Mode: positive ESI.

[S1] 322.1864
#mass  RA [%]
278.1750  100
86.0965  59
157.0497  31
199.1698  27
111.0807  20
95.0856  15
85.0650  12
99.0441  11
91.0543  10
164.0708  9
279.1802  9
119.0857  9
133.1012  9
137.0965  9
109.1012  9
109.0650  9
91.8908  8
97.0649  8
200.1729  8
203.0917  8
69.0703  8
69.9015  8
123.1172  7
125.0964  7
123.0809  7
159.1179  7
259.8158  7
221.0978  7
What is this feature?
Tentative composition C14H28NO7+. The call may need more than this one scan. Estimated probability 0.73. tR 220 s.
Assigned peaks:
- 69.0703 = C5H9+
- 85.0650 = C5H9O+
- 91.0543 = C7H7+
- 95.0856 = C7H11+
- 97.0649 = C6H9O+
- 99.0441 = C5H7O2+
- 109.0650 = C7H9O+
- 109.1012 = C8H13+
- 111.0807 = C7H11O+
- 119.0857 = C9H11+
- 123.0809 = C8H11O+ loss of C6H17NO6
- 123.1172 = C9H15+ loss of C5H13NO7
- 125.0964 = C8H13O+ loss of C6H15NO6
- 133.1012 = C10H13+ loss of C4H15NO7
- 137.0965 = C9H13O+ loss of C5H15NO6
- 157.0497 = C7H9O4+ loss of C7H19NO3
- 159.1179 = C12H15+ loss of C2H13NO7
- 164.0708 = C9H10NO2+ loss of C5H18O5
- 199.1698 = C12H23O2+ loss of C2H5NO5
- 203.0917 = C9H15O5+ loss of C5H13NO2

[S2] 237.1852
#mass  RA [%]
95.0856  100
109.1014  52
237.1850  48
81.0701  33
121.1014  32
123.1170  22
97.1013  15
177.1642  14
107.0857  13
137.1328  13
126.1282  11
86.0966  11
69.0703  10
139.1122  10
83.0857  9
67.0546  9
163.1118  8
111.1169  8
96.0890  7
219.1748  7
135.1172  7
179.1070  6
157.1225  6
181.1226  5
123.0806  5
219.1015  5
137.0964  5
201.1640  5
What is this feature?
Losses from the precursor: C2H4O2 to 177.1642. Low-mass fragments fit 163.1118 C11H15O+, 157.1225 C9H17O2+, 139.1122 C9H15O+, 137.1328 C10H17+, 135.1172 C10H15+, 123.1170 C9H15+, 123.0806 C8H11O+, 121.1014 C9H13+, 111.1169 C8H15+, 109.1014 C8H13+, 107.0857 C8H11+, 97.1013 C7H13+, 95.0856 C7H11+, 86.0966 C5H12N+, 83.0857 C6H11+, 81.0701 C6H9+, 69.0703 C5H9+, 67.0546 C5H7+. tR 190 s.

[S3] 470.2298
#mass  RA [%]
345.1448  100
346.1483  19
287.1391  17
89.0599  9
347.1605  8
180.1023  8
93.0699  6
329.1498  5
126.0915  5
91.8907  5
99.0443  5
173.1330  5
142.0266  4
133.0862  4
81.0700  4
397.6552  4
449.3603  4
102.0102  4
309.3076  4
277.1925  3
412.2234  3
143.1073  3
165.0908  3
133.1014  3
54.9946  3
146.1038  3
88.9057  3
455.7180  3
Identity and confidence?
Tentative composition C25H32N3O6+. Estimated probability 0.67. tR 215 s.
Assigned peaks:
- 93.0699 = C7H9+
- 99.0443 = C5H7O2+
- 126.0915 = C7H12NO+
- 173.1330 = C13H17+
- 180.1023 = C10H14NO2+
- 287.1391 = C16H19N2O3+ loss of C9H13NO3
- 329.1498 = C18H21N2O4+ loss of C7H11NO2
- 345.1448 = C18H21N2O5+ loss of C7H11NO
- 347.1605 = C18H23N2O5+ loss of C7H9NO

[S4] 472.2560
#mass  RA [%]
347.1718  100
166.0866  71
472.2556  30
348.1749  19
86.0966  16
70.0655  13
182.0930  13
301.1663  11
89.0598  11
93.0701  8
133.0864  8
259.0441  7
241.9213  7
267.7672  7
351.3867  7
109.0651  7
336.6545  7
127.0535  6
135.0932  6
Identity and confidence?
Low-mass fragments fit 166.0866 C9H12NO2+, 133.0864 C6H13O3+, 109.0651 C7H9O+, 93.0701 C7H9+, 89.0598 C4H9O2+, 86.0966 C5H12N+, 70.0655 C4H8N+. Possible markers: 86.0966 (leucine or isoleucine immonium). tR 191 s.

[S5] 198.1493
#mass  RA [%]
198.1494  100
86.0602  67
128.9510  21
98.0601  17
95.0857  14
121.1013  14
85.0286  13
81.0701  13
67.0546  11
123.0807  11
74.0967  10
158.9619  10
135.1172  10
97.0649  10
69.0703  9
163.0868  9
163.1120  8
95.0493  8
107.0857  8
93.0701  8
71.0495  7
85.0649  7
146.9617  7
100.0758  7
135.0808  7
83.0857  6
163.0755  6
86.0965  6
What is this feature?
Tentative composition C11H20NO2+. Estimated probability 0.59. tR 214 s.
Assigned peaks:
- 67.0546 = C5H7+ loss of C6H13NO2
- 69.0703 = C5H9+ loss of C6H11NO2
- 71.0495 = C4H7O+ loss of C7H13NO
- 74.0967 = C4H12N+ loss of C7H8O2
- 81.0701 = C6H9+ loss of C5H11NO2
- 83.0857 = C6H11+ loss of C5H9NO2
- 85.0286 = C4H5O2+ loss of C7H15N
- 85.0649 = C5H9O+ loss of C6H11NO
- 86.0602 = C4H8NO+ loss of C7H12O
- 86.0965 = C5H12N+ loss of C6H8O2
- 93.0701 = C7H9+ loss of C4H11NO2
- 95.0493 = C6H7O+ loss of C5H13NO
- 95.0857 = C7H11+ loss of C4H9NO2
- 97.0649 = C6H9O+ loss of C5H11NO
- 98.0601 = C5H8NO+ loss of C6H12O
- 100.0758 = C5H10NO+ loss of C6H10O
- 107.0857 = C8H11+ loss of C3H9NO2
- 121.1013 = C9H13+ loss of C2H7NO2
- 123.0807 = C8H11O+ loss of C3H9NO
- 135.0808 = C9H11O+ loss of C2H9NO
- 135.1172 = C10H15+ loss of CH5NO2
- 163.1120 = C11H15O+ loss of H2O + NH3
- 198.1494 = C11H20NO2+ precursor

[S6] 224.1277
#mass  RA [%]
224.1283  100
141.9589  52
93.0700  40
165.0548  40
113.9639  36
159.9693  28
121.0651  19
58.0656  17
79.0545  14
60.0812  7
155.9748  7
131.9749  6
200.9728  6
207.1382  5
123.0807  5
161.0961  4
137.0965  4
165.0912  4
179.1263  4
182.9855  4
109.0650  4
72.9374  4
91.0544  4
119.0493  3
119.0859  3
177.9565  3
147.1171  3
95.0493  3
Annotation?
The ion is C12H18NO3+. tR 191 s.

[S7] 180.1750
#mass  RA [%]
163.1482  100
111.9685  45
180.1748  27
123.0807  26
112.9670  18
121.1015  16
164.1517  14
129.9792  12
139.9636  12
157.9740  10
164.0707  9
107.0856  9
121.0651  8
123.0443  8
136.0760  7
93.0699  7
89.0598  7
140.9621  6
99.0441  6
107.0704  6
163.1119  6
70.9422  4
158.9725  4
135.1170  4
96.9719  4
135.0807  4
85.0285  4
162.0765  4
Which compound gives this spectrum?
The ion is C12H22N+. tR 186 s.

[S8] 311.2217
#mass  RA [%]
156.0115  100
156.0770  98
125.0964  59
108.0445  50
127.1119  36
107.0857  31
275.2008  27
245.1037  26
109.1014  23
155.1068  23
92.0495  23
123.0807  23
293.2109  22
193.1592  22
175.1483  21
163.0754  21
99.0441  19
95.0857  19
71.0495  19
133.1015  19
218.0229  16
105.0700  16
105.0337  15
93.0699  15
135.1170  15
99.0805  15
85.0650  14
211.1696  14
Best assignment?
The ion is C18H31O4+. This scan alone may not settle the call. Estimated probability 0.98. tR 212 s.
Assigned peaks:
- 71.0495 = C4H7O+
- 85.0650 = C5H9O+
- 93.0699 = C7H9+
- 95.0857 = C7H11+
- 99.0441 = C5H7O2+
- 99.0805 = C6H11O+
- 105.0337 = C7H5O+
- 105.0700 = C8H9+
- 107.0857 = C8H11+
- 109.1014 = C8H13+
- 123.0807 = C8H11O+ loss of C10H20O3
- 125.0964 = C8H13O+ loss of C10H18O3
- 127.1119 = C8H15O+ loss of C10H16O3
- 133.1015 = C10H13+ loss of C8H18O4
- 135.1170 = C10H15+ loss of C8H16O4
- 155.1068 = C9H15O2+ loss of C9H16O2
- 163.0754 = C10H11O2+ loss of C8H20O2
- 175.1483 = C13H19+ loss of C5H12O4
- 193.1592 = C13H21O+ loss of C5H10O3
- 211.1696 = C13H23O2+ loss of C5H8O2
- 275.2008 = C18H27O2+ loss of 2 H2O
- 293.2109 = C18H29O3+ loss of H2O

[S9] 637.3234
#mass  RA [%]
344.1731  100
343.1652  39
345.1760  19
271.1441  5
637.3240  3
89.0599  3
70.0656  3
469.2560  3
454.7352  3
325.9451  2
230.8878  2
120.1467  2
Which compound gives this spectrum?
Tentative composition C34H45N4O8+. This ion alone may not settle the call. Estimated probability 0.71. tR 193 s.
Assigned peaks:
- 271.1441 = C16H19N2O2+
- 343.1652 = C19H23N2O4+
- 344.1731 = C19H24N2O4+•
- 637.3240 = C34H45N4O8+ precursor

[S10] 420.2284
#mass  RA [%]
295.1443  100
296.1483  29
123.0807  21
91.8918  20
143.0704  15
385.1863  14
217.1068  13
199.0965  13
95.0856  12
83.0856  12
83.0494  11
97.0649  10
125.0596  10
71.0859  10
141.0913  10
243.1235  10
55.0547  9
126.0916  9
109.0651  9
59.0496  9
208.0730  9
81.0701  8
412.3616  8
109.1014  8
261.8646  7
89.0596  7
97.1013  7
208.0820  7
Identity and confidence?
Tentative composition C25H30N3O3+. This scan alone may not settle the call. Estimated probability 0.69. tR 205 s.
Assigned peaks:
- 55.0547 = C4H7+
- 59.0496 = C3H7O+
- 71.0859 = C5H11+
- 81.0701 = C6H9+
- 83.0494 = C5H7O+
- 83.0856 = C6H11+
- 95.0856 = C7H11+
- 97.0649 = C6H9O+
- 97.1013 = C7H13+
- 109.0651 = C7H9O+
- 109.1014 = C8H13+
- 123.0807 = C8H11O+
- 125.0596 = C7H9O2+
- 126.0916 = C7H12NO+
- 141.0913 = C8H13O2+
- 143.0704 = C7H11O3+
- 208.0730 = C9H10N3O3+
- 295.1443 = C18H19N2O2+ loss of C7H11NO

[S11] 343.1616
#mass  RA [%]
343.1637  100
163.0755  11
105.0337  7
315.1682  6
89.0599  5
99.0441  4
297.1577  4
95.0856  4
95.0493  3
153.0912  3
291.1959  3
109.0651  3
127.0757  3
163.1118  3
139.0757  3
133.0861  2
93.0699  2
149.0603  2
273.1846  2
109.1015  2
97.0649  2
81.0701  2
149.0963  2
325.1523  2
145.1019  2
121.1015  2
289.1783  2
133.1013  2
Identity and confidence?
Losses from the precursor: H2O to 325.1523. Low-mass fragments fit 163.1118 C11H15O+, 149.0963 C10H13O+, 145.1019 C11H13+, 139.0757 C8H11O2+, 133.1013 C10H13+, 133.0861 C6H13O3+, 127.0757 C7H11O2+, 121.1015 C9H13+, 109.1015 C8H13+, 109.0651 C7H9O+, 99.0441 C5H7O2+, 97.0649 C6H9O+, 95.0856 C7H11+, 95.0493 C6H7O+, 93.0699 C7H9+, 89.0599 C4H9O2+, 81.0701 C6H9+. Possible markers: 133.0861 (polyethylene glycol unit), 89.0599 (polyethylene glycol unit). tR 199 s.

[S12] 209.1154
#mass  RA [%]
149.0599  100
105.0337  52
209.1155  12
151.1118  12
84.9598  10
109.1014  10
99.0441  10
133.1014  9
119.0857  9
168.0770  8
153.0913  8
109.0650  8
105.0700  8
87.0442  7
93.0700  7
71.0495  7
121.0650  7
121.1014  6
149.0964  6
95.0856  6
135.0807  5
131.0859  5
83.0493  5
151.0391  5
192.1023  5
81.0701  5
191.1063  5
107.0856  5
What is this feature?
Tentative composition C10H18NaO3+. The call may need more than this one scan. Much of the strong signal is not assigned to this ion. tR 207 s.

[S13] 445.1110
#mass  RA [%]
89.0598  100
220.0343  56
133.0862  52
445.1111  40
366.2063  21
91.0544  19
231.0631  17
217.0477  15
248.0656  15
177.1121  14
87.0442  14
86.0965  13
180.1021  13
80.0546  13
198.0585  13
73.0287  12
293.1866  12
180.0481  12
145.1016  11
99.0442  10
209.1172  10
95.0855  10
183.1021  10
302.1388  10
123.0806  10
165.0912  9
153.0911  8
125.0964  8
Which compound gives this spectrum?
Ranked ion formulas (unconfirmed): C18H25N2O7S2+ 0.11. Low-mass fragments fit 145.1016 C11H13+, 133.0862 C6H13O3+, 125.0964 C8H13O+, 123.0806 C8H11O+, 99.0442 C5H7O2+, 95.0855 C7H11+, 91.0544 C7H7+, 89.0598 C4H9O2+, 87.0442 C4H7O2+, 86.0965 C5H12N+, 73.0287 C3H5O2+. Possible markers: 133.0862 (polyethylene glycol unit), 91.0544 (benzyl or tropylium), 89.0598 (polyethylene glycol unit). tR 187 s.

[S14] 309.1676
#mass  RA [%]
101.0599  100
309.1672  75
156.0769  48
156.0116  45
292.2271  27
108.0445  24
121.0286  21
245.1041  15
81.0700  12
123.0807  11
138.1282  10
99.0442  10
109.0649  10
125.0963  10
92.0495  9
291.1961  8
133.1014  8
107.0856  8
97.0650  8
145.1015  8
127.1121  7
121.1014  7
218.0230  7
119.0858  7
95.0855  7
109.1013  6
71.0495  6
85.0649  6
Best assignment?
Tentative composition C15H26NaO5+. The call may need more than this one scan. Estimated probability 0.68. tR 203 s.
Assigned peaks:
- 71.0495 = C4H7O+
- 81.0700 = C6H9+
- 85.0649 = C5H9O+
- 95.0855 = C7H11+
- 97.0650 = C6H9O+
- 99.0442 = C5H7O2+
- 101.0599 = C5H9O2+
- 107.0856 = C8H11+
- 109.0649 = C7H9O+
- 109.1013 = C8H13+
- 119.0858 = C9H11+ loss of C6H15NaO5
- 121.0286 = C7H5O2+ loss of C8H21NaO3
- 121.1014 = C9H13+ loss of C6H13NaO5
- 123.0807 = C8H11O+ loss of C7H15NaO4
- 125.0963 = C8H13O+ loss of C7H13NaO4
- 127.1121 = C8H15O+ loss of C7H11NaO4
- 133.1014 = C10H13+ loss of C5H13NaO5
- 145.1015 = C11H13+ loss of C4H13NaO5
- 309.1672 = C15H26NaO5+ precursor

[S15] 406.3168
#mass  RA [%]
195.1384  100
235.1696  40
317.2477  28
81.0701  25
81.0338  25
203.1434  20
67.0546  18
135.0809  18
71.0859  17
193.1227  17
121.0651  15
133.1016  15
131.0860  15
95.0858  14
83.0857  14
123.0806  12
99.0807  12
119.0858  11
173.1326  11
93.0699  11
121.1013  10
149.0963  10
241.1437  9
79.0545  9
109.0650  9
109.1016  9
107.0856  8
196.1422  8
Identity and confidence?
C21H44NO6+; most likely C21H40O6 as [M+NH4]+. No structure assigned. Estimated probability 0.89. tR 217 s.
Assigned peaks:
- 67.0546 = C5H7+
- 71.0859 = C5H11+
- 79.0545 = C6H7+
- 81.0338 = C5H5O+
- 81.0701 = C6H9+
- 83.0857 = C6H11+
- 93.0699 = C7H9+
- 95.0858 = C7H11+
- 99.0807 = C6H11O+
- 107.0856 = C8H11+
- 109.0650 = C7H9O+
- 109.1016 = C8H13+
- 119.0858 = C9H11+
- 121.0651 = C8H9O+
- 121.1013 = C9H13+
- 123.0806 = C8H11O+
- 131.0860 = C10H11+
- 133.1016 = C10H13+
- 135.0809 = C9H11O+
- 149.0963 = C10H13O+
- 173.1326 = C13H17+
- 193.1227 = C12H17O2+
- 195.1384 = C12H19O2+
- 203.1434 = C14H19O+
- 317.2477 = C21H33O2+ loss of H11NO4

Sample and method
Sample origin: Homo sapiens
Instrument: Q Exactive
Study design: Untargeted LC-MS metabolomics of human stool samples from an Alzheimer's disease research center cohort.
Sample: material: stool
Dataset: U19 Stanford ADRC Samples
Tags: metabolomics, stool samples
Accession: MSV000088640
